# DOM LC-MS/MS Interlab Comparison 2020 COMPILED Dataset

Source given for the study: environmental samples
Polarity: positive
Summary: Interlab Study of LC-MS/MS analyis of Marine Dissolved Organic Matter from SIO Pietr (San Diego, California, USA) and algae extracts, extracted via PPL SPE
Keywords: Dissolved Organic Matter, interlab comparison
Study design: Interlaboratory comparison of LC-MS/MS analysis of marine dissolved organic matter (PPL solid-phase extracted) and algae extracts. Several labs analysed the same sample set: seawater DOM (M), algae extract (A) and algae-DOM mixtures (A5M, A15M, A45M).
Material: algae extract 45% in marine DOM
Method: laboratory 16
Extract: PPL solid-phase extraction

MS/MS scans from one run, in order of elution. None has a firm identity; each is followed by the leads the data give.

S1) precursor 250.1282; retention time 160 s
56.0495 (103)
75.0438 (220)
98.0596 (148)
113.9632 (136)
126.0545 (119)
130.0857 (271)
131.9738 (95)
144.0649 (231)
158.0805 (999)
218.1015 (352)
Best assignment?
Likely formula C10H19NO6 ([M+H]+, ion C10H20NO6+).
Possible structures for C10H19NO6 [M+H]+ (probability): COC1OC(CO)C(O)C(OC)C1NC(C)=O (10%); COC1OC(CO)C(OC)C(O)C1NC(C)=O (6%); other (84%)
Peaks: m/z 218.1015 C9H16NO5+ (loss of CH4O); m/z 158.0805 C7H12NO3+ (loss of C3H8O3); m/z 144.0649 C6H10NO3+ (loss of C4H10O3); m/z 130.0857 C6H12NO2+ (loss of C4H8O4); m/z 126.0545 C6H8NO2+ (loss of C4H12O4); m/z 98.0596 C5H8NO+ (loss of C5H12O5); m/z 75.0438 C3H7O2+ (loss of C7H13NO4); m/z 56.0495 C3H6N+ (loss of C7H14O6)

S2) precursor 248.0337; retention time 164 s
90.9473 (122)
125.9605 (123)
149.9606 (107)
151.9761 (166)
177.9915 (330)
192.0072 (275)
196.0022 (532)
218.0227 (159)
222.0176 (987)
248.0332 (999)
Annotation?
Precursor loses CH2O to 218.0227.

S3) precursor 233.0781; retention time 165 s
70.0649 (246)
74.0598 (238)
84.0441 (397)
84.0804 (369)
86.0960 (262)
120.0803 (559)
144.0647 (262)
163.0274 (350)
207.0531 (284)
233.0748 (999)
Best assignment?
Fragments with one fitting formula: 86.0960 C5H12N+, 84.0804 C5H10N+, 84.0441 C4H6NO+, 74.0598 C3H8NO+, 70.0649 C4H8N+. Possible markers: 86.0960 (leucine or isoleucine immonium), 84.0804 (lysine or pipecolate immonium), 84.0441 (glutamate or glutamine fragment).

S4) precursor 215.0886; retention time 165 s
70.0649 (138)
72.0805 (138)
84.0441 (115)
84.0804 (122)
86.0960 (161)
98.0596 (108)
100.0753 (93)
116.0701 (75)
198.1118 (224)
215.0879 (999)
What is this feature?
Fragments with one fitting formula: 98.0596 C5H8NO+, 84.0804 C5H10N+, 84.0441 C4H6NO+, 72.0805 C4H10N+, 70.0649 C4H8N+. Possible markers: 84.0804 (lysine or pipecolate immonium), 84.0441 (glutamate or glutamine fragment), 70.0649 (proline immonium).

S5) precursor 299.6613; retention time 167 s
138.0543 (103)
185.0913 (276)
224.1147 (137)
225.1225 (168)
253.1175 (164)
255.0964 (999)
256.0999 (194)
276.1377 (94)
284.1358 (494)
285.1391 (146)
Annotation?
Unknown.

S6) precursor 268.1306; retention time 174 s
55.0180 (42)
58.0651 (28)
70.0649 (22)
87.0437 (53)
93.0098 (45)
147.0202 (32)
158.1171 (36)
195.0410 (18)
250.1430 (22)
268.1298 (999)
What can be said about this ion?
Fragments with one fitting formula: 158.1171 C8H16NO2+, 87.0437 C4H7O2+, 70.0649 C4H8N+, 58.0651 C3H8N+, 55.0180 C3H3O+. Possible markers: 70.0649 (proline immonium).

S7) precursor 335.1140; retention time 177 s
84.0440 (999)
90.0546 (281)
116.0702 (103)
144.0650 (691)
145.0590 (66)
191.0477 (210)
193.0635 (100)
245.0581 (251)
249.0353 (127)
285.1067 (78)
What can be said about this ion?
Fragments with one fitting formula: 144.0650 C6H10NO3+, 116.0702 C5H10NO2+, 90.0546 C3H8NO2+, 84.0440 C4H6NO+. Possible markers: 84.0440 (glutamate or glutamine fragment).

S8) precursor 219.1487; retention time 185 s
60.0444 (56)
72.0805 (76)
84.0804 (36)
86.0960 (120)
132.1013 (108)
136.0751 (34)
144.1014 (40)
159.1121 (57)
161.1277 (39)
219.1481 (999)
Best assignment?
Likely formula C13H18N2O ([M+H]+, ion C13H19N2O+). Likely class: Indoles and derivatives. This scan alone may not settle the call.
Peaks: m/z 219.1481 precursor; m/z 136.0751 C8H10NO+ (loss of C5H9N); m/z 86.0960 C5H12N+ (loss of C8H7NO); m/z 84.0804 C5H10N+ (loss of C8H9NO); m/z 72.0805 C4H10N+ (loss of C9H9NO); m/z 60.0444 C2H6NO+ (loss of C11H13N)

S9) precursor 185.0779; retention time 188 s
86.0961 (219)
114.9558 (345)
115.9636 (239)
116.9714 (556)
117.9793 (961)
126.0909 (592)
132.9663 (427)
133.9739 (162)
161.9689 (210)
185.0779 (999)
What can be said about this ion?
Not annotated.

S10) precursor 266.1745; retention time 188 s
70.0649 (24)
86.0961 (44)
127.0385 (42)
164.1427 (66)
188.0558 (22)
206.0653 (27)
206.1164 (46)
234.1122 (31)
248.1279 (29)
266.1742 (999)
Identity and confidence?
Likely formula C15H23NO3 ([M+H]+, ion C15H24NO3+). This scan alone may not settle the call.
Peaks: m/z 266.1742 precursor; m/z 206.1164 C12H16NO2+ (loss of C3H8O); m/z 164.1427 C11H18N+ (loss of C4H6O3); m/z 127.0385 C6H7O3+ (loss of C9H17N); m/z 86.0961 C5H12N+ (loss of C10H12O3); m/z 70.0649 C4H8N+ (loss of C11H16O3)

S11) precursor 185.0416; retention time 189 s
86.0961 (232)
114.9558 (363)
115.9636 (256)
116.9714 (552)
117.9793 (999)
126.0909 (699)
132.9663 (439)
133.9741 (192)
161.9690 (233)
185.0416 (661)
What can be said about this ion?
Not annotated.

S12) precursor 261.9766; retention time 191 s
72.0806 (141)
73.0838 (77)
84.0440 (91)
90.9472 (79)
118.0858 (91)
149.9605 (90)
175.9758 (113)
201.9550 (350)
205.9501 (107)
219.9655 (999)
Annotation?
Reads as iron adduct ion (FeC7H10O7+).

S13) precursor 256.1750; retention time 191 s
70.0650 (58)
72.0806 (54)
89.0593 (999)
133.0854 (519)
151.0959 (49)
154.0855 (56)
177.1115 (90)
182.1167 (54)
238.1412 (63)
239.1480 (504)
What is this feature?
Likely pentaethylene glycol, OCCOCCOCCOCCOCCO (C10H22O6, [M+NH4]+). Likely class: Organooxygen compounds.
Possible structures for C10H22O6 [M+NH4]+ (probability): pentaethylene glycol, OCCOCCOCCOCCOCCO (88%); other (12%)
Peaks: m/z 239.1480 C10H23O6+ (loss of NH3); m/z 177.1115 C8H17O4+ (piece *CCOCCOCCOCCO); m/z 154.0855 C8H12NO2+ (loss of C2H14O4); m/z 151.0959 C6H15O4+ (piece *OCCOCCOCCO); m/z 133.0854 C6H13O3+ (piece *CCOCCOCCO); m/z 89.0593 C4H9O2+ (piece *CCOCCO)

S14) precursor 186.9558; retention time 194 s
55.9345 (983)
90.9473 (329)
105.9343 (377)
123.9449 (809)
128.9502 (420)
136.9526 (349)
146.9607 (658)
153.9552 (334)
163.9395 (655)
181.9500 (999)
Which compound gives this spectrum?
Reads as inorganic or metal-containing ion.

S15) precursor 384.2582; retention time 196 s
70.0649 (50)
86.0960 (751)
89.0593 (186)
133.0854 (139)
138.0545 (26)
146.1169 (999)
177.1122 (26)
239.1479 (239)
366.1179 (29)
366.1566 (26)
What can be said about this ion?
Ion formula probably C17H38NO8+.
Peaks: m/z 239.1479 C10H23O6+ (loss of C7H15NO2); m/z 146.1169 C7H16NO2+; m/z 133.0854 C6H13O3+; m/z 89.0593 C4H9O2+; m/z 86.0960 C5H12N+; m/z 70.0649 C4H8N+

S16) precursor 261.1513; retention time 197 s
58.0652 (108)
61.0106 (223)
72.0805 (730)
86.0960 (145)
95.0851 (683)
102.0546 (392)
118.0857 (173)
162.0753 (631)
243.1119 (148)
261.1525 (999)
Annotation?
Fragments with one fitting formula: 118.0857 C5H12NO2+, 95.0851 C7H11+, 72.0805 C4H10N+, 58.0652 C3H8N+.

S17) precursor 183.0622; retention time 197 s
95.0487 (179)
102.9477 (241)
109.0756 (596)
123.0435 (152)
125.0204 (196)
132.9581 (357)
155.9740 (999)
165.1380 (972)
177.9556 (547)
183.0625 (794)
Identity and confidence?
Fragments with one fitting formula: 109.0756 C6H9N2+.

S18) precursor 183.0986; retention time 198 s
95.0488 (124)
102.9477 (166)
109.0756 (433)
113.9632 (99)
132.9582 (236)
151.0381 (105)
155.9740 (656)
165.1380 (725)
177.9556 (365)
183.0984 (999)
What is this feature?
Ion formula probably C6H11N6O+. This spectrum alone may not be enough to confirm it.

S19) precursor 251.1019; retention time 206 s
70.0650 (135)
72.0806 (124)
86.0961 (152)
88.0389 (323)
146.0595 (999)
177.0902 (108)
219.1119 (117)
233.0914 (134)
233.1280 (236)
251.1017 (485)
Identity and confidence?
Ion formula C12H15N2O4+; adduct and structure open. This scan alone may not settle the call.
Peaks: m/z 251.1017 precursor; m/z 233.0914 C12H13N2O3+ (loss of H2O); m/z 177.0902 C11H13O2+ (loss of CH2N2O2); m/z 146.0595 C9H8NO+ (loss of C3H7NO3); m/z 88.0389 C3H6NO2+ (loss of C9H9NO2); m/z 72.0806 C4H10N+ (loss of C8H5NO4); m/z 70.0650 C4H8N+ (loss of C8H7NO4)

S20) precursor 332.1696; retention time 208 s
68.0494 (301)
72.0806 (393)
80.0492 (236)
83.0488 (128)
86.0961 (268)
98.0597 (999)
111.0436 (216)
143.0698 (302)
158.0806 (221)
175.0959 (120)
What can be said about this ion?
Likely formula C15H25NO7 ([M+H]+, ion C15H26NO7+).
Peaks: m/z 175.0959 C8H15O4+ (loss of C7H11NO3); m/z 158.0806 C7H12NO3+ (loss of C8H14O4); m/z 143.0698 C7H11O3+ (loss of C8H15NO4); m/z 111.0436 C6H7O2+; m/z 98.0597 C5H8NO+; m/z 86.0961 C5H12N+; m/z 83.0488 C5H7O+; m/z 80.0492 C5H6N+; m/z 72.0806 C4H10N+; m/z 68.0494 C4H6N+

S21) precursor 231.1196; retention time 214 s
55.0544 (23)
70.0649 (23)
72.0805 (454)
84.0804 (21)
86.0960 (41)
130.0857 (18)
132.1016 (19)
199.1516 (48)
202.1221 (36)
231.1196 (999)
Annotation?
Ion formula C9H20NaO5+; adduct and structure open. Another ion of the same compound would help confirm this.

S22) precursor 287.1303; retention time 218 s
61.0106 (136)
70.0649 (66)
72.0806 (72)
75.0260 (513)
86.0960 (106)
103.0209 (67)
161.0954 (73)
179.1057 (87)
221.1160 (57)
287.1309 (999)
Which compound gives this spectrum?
Fragments with one fitting formula: 86.0960 C5H12N+, 72.0806 C4H10N+, 70.0649 C4H8N+. Possible markers: 86.0960 (leucine or isoleucine immonium).

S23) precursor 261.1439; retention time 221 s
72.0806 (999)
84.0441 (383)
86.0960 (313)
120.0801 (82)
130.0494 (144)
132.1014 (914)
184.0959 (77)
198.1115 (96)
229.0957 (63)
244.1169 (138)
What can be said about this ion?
Tentatively gamma-Glutamylleucine, CC(C)CC(NC(=O)CCC(N)C(=O)O)C(=O)O or a related isomer (C11H20N2O5, [M+H]+). Likely class: Carboxylic acids and derivatives.
Peaks: m/z 244.1169 C11H18NO5+ (loss of NH3); m/z 198.1115 C10H16NO3+ (loss of CH5NO2); m/z 184.0959 C9H14NO3+ (loss of C2H7NO2); m/z 132.1014 C6H14NO2+ (loss of C5H7NO3); m/z 130.0494 C5H8NO3+ (loss of C6H13NO2); m/z 120.0801 C8H10N+ (loss of C3H11NO5); m/z 86.0960 C5H12N+ (loss of C6H9NO5); m/z 84.0441 C4H6NO+ (loss of C7H15NO4); m/z 72.0806 C4H10N+ (loss of C7H11NO5)

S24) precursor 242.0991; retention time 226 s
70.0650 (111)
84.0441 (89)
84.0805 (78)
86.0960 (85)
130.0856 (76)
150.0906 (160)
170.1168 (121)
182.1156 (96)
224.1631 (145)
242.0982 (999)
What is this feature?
Ion formula probably C9H17NNaO5+. Another ion of the same compound would help confirm this.
Peaks: m/z 242.0982 precursor; m/z 150.0906 C9H12NO+ (loss of H5NaO4); m/z 130.0856 C6H12NO2+ (loss of C3H5NaO3); m/z 86.0960 C5H12N+ (loss of C4H5NaO5); m/z 84.0805 C5H10N+ (loss of C4H7NaO5); m/z 84.0441 C4H6NO+ (loss of C5H11NaO4); m/z 70.0650 C4H8N+ (loss of C5H9NaO5)

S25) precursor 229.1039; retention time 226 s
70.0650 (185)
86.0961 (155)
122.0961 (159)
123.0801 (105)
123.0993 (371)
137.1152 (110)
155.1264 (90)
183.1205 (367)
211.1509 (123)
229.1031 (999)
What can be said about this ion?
Fragments with one fitting formula: 122.0961 C8H12N+, 86.0961 C5H12N+, 70.0650 C4H8N+. Possible markers: 86.0961 (leucine or isoleucine immonium), 70.0650 (proline immonium).

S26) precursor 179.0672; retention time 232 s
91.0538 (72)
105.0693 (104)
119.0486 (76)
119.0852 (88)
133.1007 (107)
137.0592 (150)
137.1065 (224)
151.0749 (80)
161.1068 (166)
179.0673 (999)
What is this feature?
Ion formula C8H12NaO3+; adduct and structure open. Another ion of the same compound would help confirm this.

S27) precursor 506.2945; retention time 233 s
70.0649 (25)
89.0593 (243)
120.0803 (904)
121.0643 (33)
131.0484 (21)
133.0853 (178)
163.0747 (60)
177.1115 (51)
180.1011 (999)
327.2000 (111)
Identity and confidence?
Tentative formulas, best first: C24H44NO10+ (score 0.90, explains 98%). Top candidate: [M+NH4]+ of C24H40O10. Assuming C24H44NO10+: assigned ions: 327.2000 C14H31O8+, 180.1011 C10H14NO2+, 177.1115 C8H17O4+, 163.0747 C10H11O2+, 133.0853 C6H13O3+, 89.0593 C4H9O2+.

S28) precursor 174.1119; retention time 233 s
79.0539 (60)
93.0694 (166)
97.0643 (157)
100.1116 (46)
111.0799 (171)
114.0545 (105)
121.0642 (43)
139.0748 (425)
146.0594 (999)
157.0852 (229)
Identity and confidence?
Likely formula C8H12O3 ([M+NH4]+, ion C8H16NO3+).
Peaks: m/z 157.0852 C8H13O3+ (loss of NH3); m/z 139.0748 C8H11O2+ (loss of H2O + NH3); m/z 121.0642 C8H9O+ (loss of 2 H2O + NH3); m/z 111.0799 C7H11O+ (loss of CH5NO2); m/z 97.0643 C6H9O+ (loss of C2H7NO2); m/z 93.0694 C7H9+ (loss of CH7NO3); m/z 79.0539 C6H7+ (loss of C2H9NO3)

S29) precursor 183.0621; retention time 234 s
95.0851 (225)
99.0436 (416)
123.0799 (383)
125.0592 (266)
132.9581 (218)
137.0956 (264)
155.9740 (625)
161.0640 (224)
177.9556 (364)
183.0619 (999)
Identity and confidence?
Fragments with one fitting formula: 99.0436 C5H7O2+.

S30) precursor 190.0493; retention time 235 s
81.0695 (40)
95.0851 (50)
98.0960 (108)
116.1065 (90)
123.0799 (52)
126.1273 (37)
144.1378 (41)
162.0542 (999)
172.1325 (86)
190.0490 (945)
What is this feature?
Likely formula C10H7NO3 ([M+H]+, ion C10H8NO3+).
Possible structures for C10H7NO3 [M+H]+ (probability): Kynurenic acid, O=C(O)c1cc(=O)c2ccccc2[nH]1 (37%); 8-hydroxy-2-quinolinecarboxylic acid, O=C(O)c1ccc2cccc(O)c2n1 (7%); other (56%)
Peaks: m/z 190.0490 precursor; m/z 162.0542 C9H8NO2+ (loss of CO)

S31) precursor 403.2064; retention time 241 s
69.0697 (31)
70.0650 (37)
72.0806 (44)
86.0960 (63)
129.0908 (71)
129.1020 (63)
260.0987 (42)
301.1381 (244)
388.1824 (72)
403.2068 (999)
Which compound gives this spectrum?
Tentative formulas, best first: C18H31N2O8+ (score 0.56, explains 81%). Assuming C18H31N2O8+: fragment formulas: 301.1381 C13H21N2O6+, 129.1020 C6H13N2O+, 129.0908 C7H13O2+, 86.0960 C5H12N+, 72.0806 C4H10N+, 70.0650 C4H8N+, 69.0697 C5H9+.

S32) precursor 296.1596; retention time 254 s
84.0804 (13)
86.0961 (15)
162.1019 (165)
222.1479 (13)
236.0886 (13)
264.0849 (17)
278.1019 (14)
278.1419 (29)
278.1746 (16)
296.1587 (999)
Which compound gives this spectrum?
Ion formula probably C14H22N3O4+. Another ion of the same compound would help confirm this.
Peaks: m/z 296.1587 precursor; m/z 222.1479 C13H20NO2+ (loss of CH2N2O2); m/z 162.1019 C9H12N3+ (loss of C5H10O4); m/z 86.0961 C5H12N+; m/z 84.0804 C5H10N+

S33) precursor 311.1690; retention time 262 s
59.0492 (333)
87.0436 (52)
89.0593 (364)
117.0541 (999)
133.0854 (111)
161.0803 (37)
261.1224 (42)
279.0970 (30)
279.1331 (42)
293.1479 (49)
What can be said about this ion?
Tentatively COC(=O)COCCOCCOCCOCCOCCO or a related isomer (C13H26O8, [M+H]+). Likely class: Carboxylic acids and derivatives.
Possible structures for C13H26O8 [M+H]+ (probability): COC(=O)COCCOCCOCCOCCOCCO (36%); other (64%)
Peaks: m/z 133.0854 C6H13O3+ (loss of C7H14O5); m/z 117.0541 C5H9O3+ (loss of C8H18O5); m/z 89.0593 C4H9O2+; m/z 87.0436 C4H7O2+; m/z 59.0492 C3H7O+

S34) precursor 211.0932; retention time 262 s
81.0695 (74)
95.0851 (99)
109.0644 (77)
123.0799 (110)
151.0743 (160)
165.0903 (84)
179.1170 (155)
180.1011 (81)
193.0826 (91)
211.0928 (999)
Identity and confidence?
Precursor loses H2O to 193.0826. Fragments with one fitting formula: 95.0851 C7H11+, 81.0695 C6H9+.
